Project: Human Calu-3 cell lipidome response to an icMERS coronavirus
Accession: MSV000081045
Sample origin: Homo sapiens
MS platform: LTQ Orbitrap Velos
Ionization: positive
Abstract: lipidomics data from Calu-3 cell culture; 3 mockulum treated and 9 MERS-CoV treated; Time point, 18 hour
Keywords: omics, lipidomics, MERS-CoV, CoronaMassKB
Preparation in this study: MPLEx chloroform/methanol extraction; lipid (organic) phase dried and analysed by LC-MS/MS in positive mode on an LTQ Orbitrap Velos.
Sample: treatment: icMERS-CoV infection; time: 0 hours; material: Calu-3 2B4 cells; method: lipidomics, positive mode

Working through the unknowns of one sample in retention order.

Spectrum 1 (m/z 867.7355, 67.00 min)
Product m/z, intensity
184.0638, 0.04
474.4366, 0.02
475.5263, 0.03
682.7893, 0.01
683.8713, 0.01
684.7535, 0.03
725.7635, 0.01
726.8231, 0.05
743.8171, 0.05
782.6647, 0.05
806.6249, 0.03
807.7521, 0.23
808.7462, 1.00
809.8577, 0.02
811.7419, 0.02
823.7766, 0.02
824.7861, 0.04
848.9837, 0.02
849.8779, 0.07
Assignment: Best ion formula, uncertain: C51H99N2O8+. This ion alone may not settle the call.

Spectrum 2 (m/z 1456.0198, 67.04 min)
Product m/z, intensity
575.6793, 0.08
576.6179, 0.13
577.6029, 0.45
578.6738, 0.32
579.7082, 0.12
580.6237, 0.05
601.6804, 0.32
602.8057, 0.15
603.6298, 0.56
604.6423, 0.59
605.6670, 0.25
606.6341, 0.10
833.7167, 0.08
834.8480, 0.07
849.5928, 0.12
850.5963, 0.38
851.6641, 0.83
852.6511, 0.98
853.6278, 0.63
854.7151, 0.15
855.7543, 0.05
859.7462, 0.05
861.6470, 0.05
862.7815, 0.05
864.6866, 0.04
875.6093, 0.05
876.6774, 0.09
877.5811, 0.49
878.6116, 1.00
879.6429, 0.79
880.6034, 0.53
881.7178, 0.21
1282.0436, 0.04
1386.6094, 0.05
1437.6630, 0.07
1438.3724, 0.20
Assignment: Best ion formula, uncertain: C81H149O17P2+. This ion alone may not settle the call. Much of the strong signal is not assigned to this ion.

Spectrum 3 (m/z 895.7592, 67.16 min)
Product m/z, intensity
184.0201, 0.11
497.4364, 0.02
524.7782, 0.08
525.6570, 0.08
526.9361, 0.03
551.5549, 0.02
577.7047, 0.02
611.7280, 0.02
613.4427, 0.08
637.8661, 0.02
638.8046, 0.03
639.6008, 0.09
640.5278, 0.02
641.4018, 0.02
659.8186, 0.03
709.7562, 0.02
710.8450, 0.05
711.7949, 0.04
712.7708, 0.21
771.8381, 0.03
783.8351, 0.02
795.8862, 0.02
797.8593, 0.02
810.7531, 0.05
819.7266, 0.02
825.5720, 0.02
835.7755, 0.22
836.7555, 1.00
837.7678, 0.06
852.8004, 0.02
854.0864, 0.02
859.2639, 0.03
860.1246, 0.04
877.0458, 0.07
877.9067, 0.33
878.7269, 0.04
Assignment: Ion formula C53H104N2O6P+; adduct and structure open. This scan alone may not settle the call.

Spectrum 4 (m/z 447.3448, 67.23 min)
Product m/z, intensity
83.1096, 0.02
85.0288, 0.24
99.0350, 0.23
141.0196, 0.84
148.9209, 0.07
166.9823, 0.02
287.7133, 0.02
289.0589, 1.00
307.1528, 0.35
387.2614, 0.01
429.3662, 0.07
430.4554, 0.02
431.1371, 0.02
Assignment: Best ion formula, uncertain: C28H47O4+. This scan alone may not settle the call. Much of the strong signal is not assigned to this ion.

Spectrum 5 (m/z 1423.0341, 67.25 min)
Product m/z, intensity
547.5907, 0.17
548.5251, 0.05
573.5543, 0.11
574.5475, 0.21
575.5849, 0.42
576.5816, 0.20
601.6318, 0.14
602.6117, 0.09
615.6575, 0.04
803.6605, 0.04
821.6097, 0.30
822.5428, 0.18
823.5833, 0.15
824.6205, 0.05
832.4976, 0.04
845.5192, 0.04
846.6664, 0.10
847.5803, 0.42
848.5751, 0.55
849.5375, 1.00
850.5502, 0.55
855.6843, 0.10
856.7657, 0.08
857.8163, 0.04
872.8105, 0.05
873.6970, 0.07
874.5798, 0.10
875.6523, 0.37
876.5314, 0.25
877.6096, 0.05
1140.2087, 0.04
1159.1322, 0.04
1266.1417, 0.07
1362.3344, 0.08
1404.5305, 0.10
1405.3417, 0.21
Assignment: Best ion formula, uncertain: C77H150NO17P2+. Much of the strong signal is not assigned to this ion.

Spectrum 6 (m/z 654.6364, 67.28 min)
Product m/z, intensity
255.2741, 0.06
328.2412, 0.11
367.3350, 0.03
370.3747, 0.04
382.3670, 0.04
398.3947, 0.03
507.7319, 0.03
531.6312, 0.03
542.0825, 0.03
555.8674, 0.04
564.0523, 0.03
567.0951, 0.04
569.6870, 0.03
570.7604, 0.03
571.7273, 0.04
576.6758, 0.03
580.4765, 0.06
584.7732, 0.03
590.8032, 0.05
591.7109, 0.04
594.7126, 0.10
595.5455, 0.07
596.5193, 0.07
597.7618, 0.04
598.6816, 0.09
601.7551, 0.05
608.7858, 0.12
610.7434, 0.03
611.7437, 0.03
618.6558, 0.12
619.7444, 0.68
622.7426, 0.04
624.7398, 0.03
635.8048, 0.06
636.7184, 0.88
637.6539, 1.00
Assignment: Best ion formula, uncertain: C41H84NO4+.

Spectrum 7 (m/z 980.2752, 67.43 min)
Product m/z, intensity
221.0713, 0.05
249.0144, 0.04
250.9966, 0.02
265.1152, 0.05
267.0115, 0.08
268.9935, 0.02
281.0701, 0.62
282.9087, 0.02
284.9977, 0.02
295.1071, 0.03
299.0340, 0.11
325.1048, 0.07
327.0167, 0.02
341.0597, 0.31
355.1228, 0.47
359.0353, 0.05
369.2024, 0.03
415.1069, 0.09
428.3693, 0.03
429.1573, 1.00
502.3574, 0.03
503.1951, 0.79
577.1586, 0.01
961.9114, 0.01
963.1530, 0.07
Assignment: Reads as siloxane background ion. This scan alone may not settle the call.

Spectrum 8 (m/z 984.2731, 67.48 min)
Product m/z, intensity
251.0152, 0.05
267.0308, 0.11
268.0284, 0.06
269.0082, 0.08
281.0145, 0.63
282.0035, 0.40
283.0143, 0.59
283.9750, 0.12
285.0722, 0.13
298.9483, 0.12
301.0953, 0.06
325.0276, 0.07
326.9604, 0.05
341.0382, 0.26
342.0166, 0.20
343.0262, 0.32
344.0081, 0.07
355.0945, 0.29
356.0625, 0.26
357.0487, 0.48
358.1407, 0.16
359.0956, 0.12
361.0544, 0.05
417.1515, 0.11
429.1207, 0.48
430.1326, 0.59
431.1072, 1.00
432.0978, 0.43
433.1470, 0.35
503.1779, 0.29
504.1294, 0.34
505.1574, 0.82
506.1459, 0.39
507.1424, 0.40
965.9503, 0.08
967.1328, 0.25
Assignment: Reads as siloxane background ion. This scan alone may not settle the call.

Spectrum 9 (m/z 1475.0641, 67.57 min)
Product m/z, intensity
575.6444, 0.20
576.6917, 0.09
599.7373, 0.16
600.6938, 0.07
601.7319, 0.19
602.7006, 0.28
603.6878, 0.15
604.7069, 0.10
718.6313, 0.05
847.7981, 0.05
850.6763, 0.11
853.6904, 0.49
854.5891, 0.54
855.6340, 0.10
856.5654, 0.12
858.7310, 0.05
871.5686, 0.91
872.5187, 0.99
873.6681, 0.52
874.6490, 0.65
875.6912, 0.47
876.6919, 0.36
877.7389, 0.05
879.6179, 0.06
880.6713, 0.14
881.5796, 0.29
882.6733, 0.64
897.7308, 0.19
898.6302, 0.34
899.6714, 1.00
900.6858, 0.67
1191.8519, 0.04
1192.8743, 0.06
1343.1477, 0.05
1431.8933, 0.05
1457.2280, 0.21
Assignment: Best ion formula, uncertain: C81H154NO17P2+. This scan alone may not settle the call. Much of the strong signal is not assigned to this ion.

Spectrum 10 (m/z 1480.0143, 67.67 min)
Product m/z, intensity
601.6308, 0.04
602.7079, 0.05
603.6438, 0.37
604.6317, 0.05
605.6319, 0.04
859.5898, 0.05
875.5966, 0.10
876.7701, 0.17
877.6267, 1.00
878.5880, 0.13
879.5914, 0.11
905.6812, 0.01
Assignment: Best ion formula, uncertain: C81H150NaO17P2+. This scan alone may not settle the call. Much of the strong signal is not assigned to this ion.

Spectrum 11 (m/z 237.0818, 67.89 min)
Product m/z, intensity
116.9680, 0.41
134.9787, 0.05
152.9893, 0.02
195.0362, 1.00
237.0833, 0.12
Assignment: Probably not a sample metabolite as such: calcium adduct ion, CaC8H21O3S+.

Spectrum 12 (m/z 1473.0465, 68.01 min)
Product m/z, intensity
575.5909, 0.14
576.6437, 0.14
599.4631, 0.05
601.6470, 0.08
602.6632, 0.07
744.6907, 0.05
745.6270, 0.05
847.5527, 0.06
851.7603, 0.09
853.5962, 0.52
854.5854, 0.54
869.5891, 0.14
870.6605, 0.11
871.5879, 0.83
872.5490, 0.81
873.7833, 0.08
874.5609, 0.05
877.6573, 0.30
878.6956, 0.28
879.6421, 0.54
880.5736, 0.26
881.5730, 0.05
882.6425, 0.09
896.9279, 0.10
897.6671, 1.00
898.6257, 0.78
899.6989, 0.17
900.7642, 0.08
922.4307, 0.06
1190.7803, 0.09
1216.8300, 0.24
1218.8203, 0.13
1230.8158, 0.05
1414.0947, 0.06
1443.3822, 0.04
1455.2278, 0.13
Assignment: Best ion formula, uncertain: C81H152NO17P2+. Much of the strong signal is not assigned to this ion.

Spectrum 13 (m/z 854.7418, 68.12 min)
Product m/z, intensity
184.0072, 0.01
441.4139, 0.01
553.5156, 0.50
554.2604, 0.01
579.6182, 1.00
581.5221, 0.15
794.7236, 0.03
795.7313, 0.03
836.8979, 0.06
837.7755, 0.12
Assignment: Ion formula C51H100NO8+; adduct and structure open. This scan alone may not settle the call.

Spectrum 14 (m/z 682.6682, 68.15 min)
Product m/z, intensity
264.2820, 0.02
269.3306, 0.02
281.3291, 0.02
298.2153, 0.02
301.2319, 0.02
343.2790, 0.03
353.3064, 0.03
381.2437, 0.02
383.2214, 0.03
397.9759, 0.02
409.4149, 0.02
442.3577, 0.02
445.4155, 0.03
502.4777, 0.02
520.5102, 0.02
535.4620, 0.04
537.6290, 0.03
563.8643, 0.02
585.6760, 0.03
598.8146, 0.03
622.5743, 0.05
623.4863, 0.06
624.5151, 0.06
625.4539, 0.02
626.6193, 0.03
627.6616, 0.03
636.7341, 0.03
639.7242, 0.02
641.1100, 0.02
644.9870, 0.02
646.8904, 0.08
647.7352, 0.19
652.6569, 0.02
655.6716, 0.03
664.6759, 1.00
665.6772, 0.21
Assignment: Best ion formula, uncertain: C43H88NO4+.

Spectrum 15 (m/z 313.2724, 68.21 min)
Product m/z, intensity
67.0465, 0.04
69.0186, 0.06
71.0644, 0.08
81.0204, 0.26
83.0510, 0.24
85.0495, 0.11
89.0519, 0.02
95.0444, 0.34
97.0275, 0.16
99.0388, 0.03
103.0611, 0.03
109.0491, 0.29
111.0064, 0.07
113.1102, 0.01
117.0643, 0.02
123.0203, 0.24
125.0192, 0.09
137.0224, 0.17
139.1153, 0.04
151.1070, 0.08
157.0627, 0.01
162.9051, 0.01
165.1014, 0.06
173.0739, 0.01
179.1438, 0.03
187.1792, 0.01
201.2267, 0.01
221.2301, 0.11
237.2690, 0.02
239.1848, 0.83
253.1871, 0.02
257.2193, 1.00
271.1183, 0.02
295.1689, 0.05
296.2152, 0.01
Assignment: Best ion formula, uncertain: C19H37O3+. This scan alone may not settle the call. Much of the strong signal is not assigned to this ion.

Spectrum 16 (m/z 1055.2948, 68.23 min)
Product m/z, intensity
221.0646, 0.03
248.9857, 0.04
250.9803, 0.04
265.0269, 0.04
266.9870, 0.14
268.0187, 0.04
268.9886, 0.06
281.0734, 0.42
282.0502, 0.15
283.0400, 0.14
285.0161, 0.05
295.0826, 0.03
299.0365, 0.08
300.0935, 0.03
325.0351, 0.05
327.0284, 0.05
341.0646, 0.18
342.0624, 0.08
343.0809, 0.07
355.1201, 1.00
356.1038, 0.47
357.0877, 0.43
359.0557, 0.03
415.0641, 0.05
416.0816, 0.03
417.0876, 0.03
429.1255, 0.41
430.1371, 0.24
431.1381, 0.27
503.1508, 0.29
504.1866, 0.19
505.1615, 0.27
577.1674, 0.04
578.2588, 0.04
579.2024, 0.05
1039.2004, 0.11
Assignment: Reads as siloxane background ion. This scan alone may not settle the call.
